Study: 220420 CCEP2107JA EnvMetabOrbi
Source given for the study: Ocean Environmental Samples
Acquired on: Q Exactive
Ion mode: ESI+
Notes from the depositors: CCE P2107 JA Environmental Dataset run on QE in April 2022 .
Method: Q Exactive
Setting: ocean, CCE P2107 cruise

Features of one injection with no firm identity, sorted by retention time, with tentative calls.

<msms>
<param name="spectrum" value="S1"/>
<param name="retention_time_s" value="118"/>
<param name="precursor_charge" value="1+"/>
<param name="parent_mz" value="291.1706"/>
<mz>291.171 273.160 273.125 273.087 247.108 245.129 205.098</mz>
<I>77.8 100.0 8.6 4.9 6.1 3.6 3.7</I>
<annotation>"C16H23N2O3+ (precursor)" "C16H21N2O2+ (loss of H2O)" "" "" "C13H15N2O3+ (loss of C3H8)" "" ""</annotation>
</msms>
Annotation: Tentatively Procaterol, CCC(NC(C)C)C(O)c1ccc(O)c2nc(O)ccc12 or a related isomer (C16H22N2O3, [M+H]+).
Candidates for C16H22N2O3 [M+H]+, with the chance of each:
- Procaterol, CCC(NC(C)C)C(O)c1ccc(O)c2nc(O)ccc12 38%
- CC1CC23NC4CCN2C(=O)CCC32C(CC(=O)C42)C1O (in silico) 3%
- not listed 59%

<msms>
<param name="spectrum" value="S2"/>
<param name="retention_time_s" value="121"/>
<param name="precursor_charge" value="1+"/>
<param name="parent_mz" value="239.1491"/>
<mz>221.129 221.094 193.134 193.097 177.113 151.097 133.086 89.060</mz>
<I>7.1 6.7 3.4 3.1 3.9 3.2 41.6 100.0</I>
<annotation>"" "" "" "" "" "" "" "C4H9O2+"</annotation>
</msms>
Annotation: [M+H]+ of C10H22O6, probably pentaethylene glycol, OCCOCCOCCOCCOCCO. Class: Organooxygen compounds. This scan alone may not settle the call.
Candidates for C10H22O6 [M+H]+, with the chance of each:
- pentaethylene glycol, OCCOCCOCCOCCOCCO 73%
- not listed 27%

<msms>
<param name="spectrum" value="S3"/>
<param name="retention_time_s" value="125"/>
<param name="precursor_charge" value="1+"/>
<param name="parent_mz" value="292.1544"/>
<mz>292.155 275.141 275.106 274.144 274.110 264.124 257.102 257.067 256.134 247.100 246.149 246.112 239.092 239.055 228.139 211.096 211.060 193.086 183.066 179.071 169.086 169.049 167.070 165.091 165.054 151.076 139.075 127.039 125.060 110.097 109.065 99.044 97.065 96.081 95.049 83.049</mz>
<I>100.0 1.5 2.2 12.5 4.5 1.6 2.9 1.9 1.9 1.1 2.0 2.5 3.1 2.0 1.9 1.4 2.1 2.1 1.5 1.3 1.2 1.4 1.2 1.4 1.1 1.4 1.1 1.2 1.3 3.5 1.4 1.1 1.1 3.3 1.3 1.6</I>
<annotation>"C16H22NO4+ (precursor)" "" "" "C16H20NO3+ (loss of H2O)" "" "C14H18NO4+ (loss of C2H4)" "" "" "C16H18NO2+ (loss of 2 H2O)" "" "C15H20NO2+ (loss of CH2O2)" "" "" "" "C15H18NO+ (loss of CH2O2 + H2O)" "C11H15O4+ (loss of C5H7N)" "" "C11H13O3+ (loss of C5H9NO)" "C9H11O4+" "C10H11O3+" "C9H13O3+" "C8H9O4+" "C9H11O3+" "C10H13O2+" "C9H9O3+" "C9H11O2+" "C8H11O2+" "C6H7O3+" "C7H9O2+" "C7H12N+" "C7H9O+" "C5H7O2+" "C6H9O+" "C6H10N+" "C6H7O+" "C5H7O+"</annotation>
</msms>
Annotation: Likely formula C16H21NO4 ([M+H]+, ion C16H22NO4+).

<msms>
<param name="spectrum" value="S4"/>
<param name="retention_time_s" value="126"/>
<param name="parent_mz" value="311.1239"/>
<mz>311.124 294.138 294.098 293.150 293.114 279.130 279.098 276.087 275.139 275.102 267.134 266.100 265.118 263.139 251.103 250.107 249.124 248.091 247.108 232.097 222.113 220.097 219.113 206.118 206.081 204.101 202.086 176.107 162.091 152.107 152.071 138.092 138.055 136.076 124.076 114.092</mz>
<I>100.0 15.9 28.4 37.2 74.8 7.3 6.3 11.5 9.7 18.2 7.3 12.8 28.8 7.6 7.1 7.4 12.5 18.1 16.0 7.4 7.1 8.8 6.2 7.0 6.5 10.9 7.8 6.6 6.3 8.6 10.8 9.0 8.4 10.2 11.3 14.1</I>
<annotation>"C14H19N2O6+ (precursor)" "" "C14H16NO6+ (loss of NH3)" "" "C14H17N2O5+ (loss of H2O)" "" "C13H15N2O5+ (loss of CH4O)" "C14H14NO5+ (loss of H2O + NH3)" "" "" "C13H19N2O4+ (loss of CO2)" "" "C13H17N2O4+ (loss of CH2O2)" "" "C12H15N2O4+ (loss of C2H4O2)" "" "C13H17N2O3+ (loss of CH2O3)" "C13H14NO4+ (loss of CH5NO2)" "C13H15N2O3+ (loss of CH2O2 + H2O)" "C13H14NO3+ (loss of CH5NO3)" "C12H16NO3+ (loss of C2H3NO3)" "C12H14NO3+ (loss of C2H5NO3)" "C12H15N2O2+ (loss of C2H4O4)" "C12H16NO2+" "C11H12NO3+" "C12H14NO2+" "C12H12NO2+" "C11H14NO+" "C10H12NO+" "C9H14NO+" "C8H10NO2+" "C8H12NO+" "C7H8NO2+" "C8H10NO+" "C7H10NO+" "C6H12NO+"</annotation>
</msms>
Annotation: Likely formula C14H18N2O6 ([M+H]+, ion C14H19N2O6+).

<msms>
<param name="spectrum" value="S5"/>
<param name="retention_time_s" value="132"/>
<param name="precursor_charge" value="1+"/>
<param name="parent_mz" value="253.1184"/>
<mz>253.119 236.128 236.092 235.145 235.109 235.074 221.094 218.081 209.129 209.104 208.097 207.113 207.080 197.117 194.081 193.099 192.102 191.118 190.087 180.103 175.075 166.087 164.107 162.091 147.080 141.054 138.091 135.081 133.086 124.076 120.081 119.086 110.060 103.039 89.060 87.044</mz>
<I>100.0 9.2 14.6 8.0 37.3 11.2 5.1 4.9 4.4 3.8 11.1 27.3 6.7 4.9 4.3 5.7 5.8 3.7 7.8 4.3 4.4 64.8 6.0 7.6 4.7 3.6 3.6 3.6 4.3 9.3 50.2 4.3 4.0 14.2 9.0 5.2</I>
<annotation>"C12H17N2O4+ (precursor)" "" "C12H14NO4+ (loss of NH3)" "" "" "" "" "C12H12NO3+ (loss of H2O + NH3)" "C11H17N2O2+ (loss of CO2)" "" "C11H14NO3+ (loss of CH3NO)" "C11H15N2O2+ (loss of CH2O2)" "" "C11H17O3+ (loss of CN2O)" "C10H12NO3+ (loss of C2H5NO)" "" "C11H14NO2+ (loss of CH3NO2)" "C11H15N2O+ (loss of CH2O3)" "C11H12NO2+ (loss of CH5NO2)" "C10H14NO2+ (loss of C2H3NO2)" "C11H11O2+ (loss of CH6N2O2)" "C9H12NO2+ (loss of C3H5NO2)" "C10H14NO+ (loss of C2H3NO3)" "C10H12NO+ (loss of C2H5NO3)" "C10H11O+" "C7H9O3+" "C8H12NO+" "" "" "C7H10NO+" "C8H10N+" "C9H11+" "C6H8NO+" "C4H7O3+" "C4H9O2+" "C4H7O2+"</annotation>
</msms>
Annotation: Likely formula C12H16N2O4 ([M+H]+, ion C12H17N2O4+).

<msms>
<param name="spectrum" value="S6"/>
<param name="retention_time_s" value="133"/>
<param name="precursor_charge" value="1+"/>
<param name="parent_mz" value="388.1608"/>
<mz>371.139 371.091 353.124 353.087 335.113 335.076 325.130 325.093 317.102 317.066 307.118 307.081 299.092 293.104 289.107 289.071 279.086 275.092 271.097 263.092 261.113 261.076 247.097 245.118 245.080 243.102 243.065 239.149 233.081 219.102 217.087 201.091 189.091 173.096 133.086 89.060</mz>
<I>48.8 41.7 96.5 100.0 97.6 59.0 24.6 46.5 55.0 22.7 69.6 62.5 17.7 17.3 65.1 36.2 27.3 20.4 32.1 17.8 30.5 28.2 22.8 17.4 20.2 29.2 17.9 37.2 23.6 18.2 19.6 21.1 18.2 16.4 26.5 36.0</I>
<annotation>"" "" "C17H21O8+ (loss of H2O + NH3)" "" "C17H19O7+ (loss of 2 H2O + NH3)" "" "" "C15H17O8+ (loss of C2H9NO)" "C17H17O6+ (loss of H9NO3)" "" "C16H19O6+ (loss of CH7NO3)" "C15H15O7+ (loss of C2H11NO2)" "C17H15O5+ (loss of H11NO4)" "" "C16H17O5+ (loss of CH9NO4)" "C15H13O6+ (loss of C2H13NO3)" "C14H15O6+" "C15H15O5+" "C16H15O4+" "C14H15O5+" "C15H17O4+" "C14H13O5+" "C14H15O4+" "C15H17O3+" "" "C15H15O3+" "C14H11O4+" "" "" "C13H15O3+" "" "C13H13O2+" "C12H13O2+" "C12H13O+" "" "C4H9O2+"</annotation>
</msms>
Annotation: Likely formula C17H22O9 ([M+NH4]+, ion C17H26NO9+).

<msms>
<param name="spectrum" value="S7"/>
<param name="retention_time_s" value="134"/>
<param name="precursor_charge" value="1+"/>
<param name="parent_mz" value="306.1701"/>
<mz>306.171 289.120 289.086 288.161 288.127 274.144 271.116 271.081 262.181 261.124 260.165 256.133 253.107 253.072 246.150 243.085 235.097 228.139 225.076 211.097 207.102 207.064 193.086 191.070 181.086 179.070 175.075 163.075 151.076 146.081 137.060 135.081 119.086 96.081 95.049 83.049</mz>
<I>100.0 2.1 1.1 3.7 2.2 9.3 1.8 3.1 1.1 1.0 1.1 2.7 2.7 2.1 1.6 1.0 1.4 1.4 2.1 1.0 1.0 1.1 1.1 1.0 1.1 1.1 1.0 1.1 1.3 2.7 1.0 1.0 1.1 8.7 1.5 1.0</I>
<annotation>"C17H24NO4+ (precursor)" "" "" "" "" "C16H20NO3+ (loss of CH4O)" "" "" "C16H24NO2+ (loss of CO2)" "" "C16H22NO2+ (loss of CH2O2)" "C16H18NO2+ (loss of CH6O2)" "" "" "C15H20NO2+ (loss of C2H4O2)" "" "C13H15O4+ (loss of C4H9N)" "C15H18NO+ (loss of C2H6O3)" "" "C11H15O4+ (loss of C6H9N)" "C12H15O3+ (loss of C5H9NO)" "" "C11H13O3+" "C11H11O3+" "C10H13O3+" "C10H11O3+" "C11H11O2+" "C10H11O2+" "C9H11O2+" "C6H12NO3+" "C8H9O2+" "" "C9H11+" "C6H10N+" "C6H7O+" "C5H7O+"</annotation>
</msms>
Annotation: Tentatively COC1CC=C2CCN3CCCC4(O)COC(=O)C=C4C23C1 or a related isomer (C17H23NO4, [M+H]+).
Candidates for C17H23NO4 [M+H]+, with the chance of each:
- COC1CC=C2CCN3CCCC4(O)COC(=O)C=C4C23C1 18%
- not listed 82%

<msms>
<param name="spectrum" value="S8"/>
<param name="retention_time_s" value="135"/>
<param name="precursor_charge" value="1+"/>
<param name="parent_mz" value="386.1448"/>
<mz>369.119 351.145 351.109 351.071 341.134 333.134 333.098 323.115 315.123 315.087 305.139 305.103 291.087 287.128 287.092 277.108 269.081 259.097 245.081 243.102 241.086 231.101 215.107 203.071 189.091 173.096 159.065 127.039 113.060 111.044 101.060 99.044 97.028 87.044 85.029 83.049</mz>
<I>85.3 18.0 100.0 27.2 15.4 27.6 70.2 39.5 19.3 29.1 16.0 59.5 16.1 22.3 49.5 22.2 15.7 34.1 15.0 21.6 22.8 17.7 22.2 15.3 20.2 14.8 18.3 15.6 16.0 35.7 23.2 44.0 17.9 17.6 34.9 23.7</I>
<annotation>"C17H21O9+ (loss of NH3)" "" "" "" "" "" "C17H17O7+ (loss of 2 H2O + NH3)" "" "" "C17H15O6+ (loss of H9NO3)" "" "C16H17O6+ (loss of CH7NO3)" "C15H15O6+ (loss of C2H9NO3)" "" "C16H15O5+ (loss of CH9NO4)" "C15H17O5+" "C16H13O4+" "C15H15O4+" "C14H13O4+" "C15H15O3+" "C15H13O3+" "C14H15O3+" "C14H15O2+" "C12H11O3+" "C12H13O2+" "C12H13O+" "C7H11O4+" "C6H7O3+" "C6H9O2+" "C6H7O2+" "C5H9O2+" "C5H7O2+" "C5H5O2+" "C4H7O2+" "C4H5O2+" "C5H7O+"</annotation>
</msms>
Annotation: Likely formula C17H20O9 ([M+NH4]+, ion C17H24NO9+).

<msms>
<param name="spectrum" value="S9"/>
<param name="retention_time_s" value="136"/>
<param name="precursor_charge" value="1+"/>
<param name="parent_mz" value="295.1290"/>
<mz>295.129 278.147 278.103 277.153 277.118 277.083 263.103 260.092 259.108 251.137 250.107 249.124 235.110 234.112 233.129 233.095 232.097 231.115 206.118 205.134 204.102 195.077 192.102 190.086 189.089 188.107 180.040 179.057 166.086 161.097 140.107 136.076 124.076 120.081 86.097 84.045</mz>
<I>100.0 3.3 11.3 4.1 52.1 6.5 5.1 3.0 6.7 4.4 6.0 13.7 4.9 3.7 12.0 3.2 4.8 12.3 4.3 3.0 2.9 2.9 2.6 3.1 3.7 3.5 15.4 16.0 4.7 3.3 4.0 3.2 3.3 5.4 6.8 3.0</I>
<annotation>"C14H19N2O5+ (precursor)" "" "C14H16NO5+ (loss of NH3)" "" "C14H17N2O4+ (loss of H2O)" "" "C13H15N2O4+ (loss of CH4O)" "C14H14NO4+ (loss of H2O + NH3)" "C14H15N2O3+ (loss of 2 H2O)" "" "C13H16NO4+ (loss of CH3NO)" "C13H17N2O3+ (loss of CH2O2)" "" "C13H16NO3+ (loss of CH3NO2)" "C13H17N2O2+ (loss of CH2O3)" "" "C13H14NO3+ (loss of CH5NO2)" "" "C12H16NO2+ (loss of C2H3NO3)" "C12H17N2O+ (loss of C2H2O4)" "C12H14NO2+ (loss of C2H5NO3)" "C9H11N2O3+" "C11H14NO2+" "C11H12NO2+" "" "C12H14NO+" "" "" "C9H12NO2+" "C11H13O+" "C8H14NO+" "C8H10NO+" "C7H10NO+" "C8H10N+" "C5H12N+" "C4H6NO+"</annotation>
</msms>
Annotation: Tentative composition C14H19N2O5+.

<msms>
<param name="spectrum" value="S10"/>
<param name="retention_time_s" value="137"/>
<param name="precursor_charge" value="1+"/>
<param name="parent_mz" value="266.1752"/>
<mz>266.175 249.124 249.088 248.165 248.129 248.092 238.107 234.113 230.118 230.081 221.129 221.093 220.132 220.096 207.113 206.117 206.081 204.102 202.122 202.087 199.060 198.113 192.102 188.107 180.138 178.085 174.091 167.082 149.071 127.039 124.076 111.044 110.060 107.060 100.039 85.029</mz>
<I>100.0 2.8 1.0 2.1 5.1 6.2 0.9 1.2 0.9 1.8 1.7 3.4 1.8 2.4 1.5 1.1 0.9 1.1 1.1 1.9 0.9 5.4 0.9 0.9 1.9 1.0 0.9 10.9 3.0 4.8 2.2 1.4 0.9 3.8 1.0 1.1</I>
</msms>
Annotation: Tentative composition C15H24NO3+.

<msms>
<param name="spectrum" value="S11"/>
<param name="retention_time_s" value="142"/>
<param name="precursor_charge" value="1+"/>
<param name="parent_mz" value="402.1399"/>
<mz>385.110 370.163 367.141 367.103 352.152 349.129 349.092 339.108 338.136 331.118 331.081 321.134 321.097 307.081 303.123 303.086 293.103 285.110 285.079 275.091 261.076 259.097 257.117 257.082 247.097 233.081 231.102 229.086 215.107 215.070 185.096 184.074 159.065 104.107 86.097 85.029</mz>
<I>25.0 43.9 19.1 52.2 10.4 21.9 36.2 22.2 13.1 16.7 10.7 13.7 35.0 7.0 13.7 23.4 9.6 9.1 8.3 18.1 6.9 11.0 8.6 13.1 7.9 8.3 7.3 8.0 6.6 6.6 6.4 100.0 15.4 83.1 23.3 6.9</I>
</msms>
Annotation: Candidate ion formulas, none certain: C17H24NO10+ (score 0.79, explains 73%). Assuming C17H24NO10+: main product ions: 367.103 C17H19O9+, 349.092 C17H17O8+, 339.108 C16H19O8+, 331.081 C17H15O7+, 321.097 C16H17O7+, 307.081 C15H15O7+, 303.086 C16H15O6+, 293.103 C15H17O6+, 275.091 C15H15O5+, 261.076 C14H13O5+, 259.097 C15H15O4+, 257.117 C16H17O3+, 257.082 C15H13O4+, 247.097 C14H15O4+, 233.081 C13H13O4+, 231.102 C14H15O3+, 229.086 C14H13O3+, 215.107 C14H15O2+, 215.070 C13H11O3+, 185.096 C13H13O+, 159.065 C7H11O4+, 85.029 C4H5O2+. Mass differences fit H2O + NH3 to 367.103.

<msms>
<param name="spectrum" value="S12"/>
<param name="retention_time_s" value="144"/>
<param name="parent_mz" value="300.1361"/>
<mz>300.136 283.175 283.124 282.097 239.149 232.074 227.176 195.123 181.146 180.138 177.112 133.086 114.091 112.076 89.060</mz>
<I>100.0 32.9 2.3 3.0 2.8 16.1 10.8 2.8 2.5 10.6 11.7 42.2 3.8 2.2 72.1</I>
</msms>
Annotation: Mass differences fit C5H8 to 232.074. Low-mass fragments fit 114.091 C6H12NO+, 89.060 C4H9O2+. Often a marker: 89.060 (polyethylene glycol unit); isomers are possible.

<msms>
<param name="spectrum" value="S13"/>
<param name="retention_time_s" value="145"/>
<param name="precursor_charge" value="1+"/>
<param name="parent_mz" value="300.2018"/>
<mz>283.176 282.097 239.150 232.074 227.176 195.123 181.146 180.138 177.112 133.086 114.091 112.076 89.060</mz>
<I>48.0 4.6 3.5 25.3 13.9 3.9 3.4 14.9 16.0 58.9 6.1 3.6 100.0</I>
<annotation>"C12H27O7+ (loss of NH3)" "" "" "" "" "" "" "C11H18NO+" "" "" "" "" "C4H9O2+"</annotation>
</msms>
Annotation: [M+NH4]+ of C12H26O7, probably Hexaethylene glycol, OCCOCCOCCOCCOCCOCCO. Class: Organooxygen compounds.
Candidates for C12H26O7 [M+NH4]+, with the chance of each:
- Hexaethylene glycol, OCCOCCOCCOCCOCCOCCO 82%
- not listed 18%

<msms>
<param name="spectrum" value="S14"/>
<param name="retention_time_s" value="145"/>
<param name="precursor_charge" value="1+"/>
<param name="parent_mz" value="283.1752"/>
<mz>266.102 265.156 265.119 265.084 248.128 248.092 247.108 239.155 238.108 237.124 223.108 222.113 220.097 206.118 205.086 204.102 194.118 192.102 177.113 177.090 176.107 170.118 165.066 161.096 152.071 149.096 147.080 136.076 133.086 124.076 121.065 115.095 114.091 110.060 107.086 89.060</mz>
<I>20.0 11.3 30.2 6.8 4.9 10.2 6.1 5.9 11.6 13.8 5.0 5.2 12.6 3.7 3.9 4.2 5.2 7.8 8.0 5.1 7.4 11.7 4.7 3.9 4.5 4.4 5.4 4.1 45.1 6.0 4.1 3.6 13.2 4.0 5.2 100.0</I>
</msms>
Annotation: Low-mass fragments fit 170.118 C9H16NO2+, 124.076 C7H10NO+, 114.091 C6H12NO+, 89.060 C4H9O2+. Often a marker: 89.060 (polyethylene glycol unit); isomers are possible.

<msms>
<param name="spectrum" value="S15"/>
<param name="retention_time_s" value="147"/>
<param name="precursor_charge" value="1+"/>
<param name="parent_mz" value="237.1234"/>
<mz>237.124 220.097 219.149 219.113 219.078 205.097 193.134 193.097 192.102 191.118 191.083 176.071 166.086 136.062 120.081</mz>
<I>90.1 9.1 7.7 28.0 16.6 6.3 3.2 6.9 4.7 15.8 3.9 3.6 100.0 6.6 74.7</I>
<annotation>"C12H17N2O3+ (precursor)" "C12H14NO3+ (loss of NH3)" "" "C12H15N2O2+ (loss of H2O)" "" "C11H13N2O2+ (loss of CH4O)" "" "C10H13N2O2+ (loss of C2H4O)" "C11H14NO2+ (loss of CH3NO)" "C11H15N2O+ (loss of CH2O2)" "" "" "C9H12NO2+ (loss of C3H5NO)" "" "C8H10N+"</annotation>
</msms>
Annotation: Tentatively Ala-phe, CC(N)C(=O)NC(Cc1ccccc1)C(=O)O or a related isomer (C12H16N2O3, [M+H]+).

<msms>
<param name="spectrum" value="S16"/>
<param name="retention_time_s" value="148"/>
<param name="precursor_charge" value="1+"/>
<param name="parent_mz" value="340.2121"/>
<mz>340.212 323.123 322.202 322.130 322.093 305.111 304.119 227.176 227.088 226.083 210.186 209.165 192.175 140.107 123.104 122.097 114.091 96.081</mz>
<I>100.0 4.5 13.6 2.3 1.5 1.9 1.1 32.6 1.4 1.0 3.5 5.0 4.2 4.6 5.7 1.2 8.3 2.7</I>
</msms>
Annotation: Tentative composition C18H30NO5+. This scan alone may not settle the call.
